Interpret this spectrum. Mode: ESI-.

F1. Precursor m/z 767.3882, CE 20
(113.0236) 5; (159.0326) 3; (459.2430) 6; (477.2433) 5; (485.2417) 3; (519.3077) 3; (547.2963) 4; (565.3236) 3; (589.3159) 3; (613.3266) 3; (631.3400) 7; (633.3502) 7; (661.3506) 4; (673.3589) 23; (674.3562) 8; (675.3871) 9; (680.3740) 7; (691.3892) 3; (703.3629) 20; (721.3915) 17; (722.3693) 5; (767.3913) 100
Ion formula probably C39H59O15-. Eluted at 15 s.

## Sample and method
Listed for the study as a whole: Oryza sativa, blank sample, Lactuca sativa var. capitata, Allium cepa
MS platform: Waters Xevo G2 Q-Tof
Sample: organism: Cucumis sativus; cultivar: Syakitto; tissue: leaf, stem
Data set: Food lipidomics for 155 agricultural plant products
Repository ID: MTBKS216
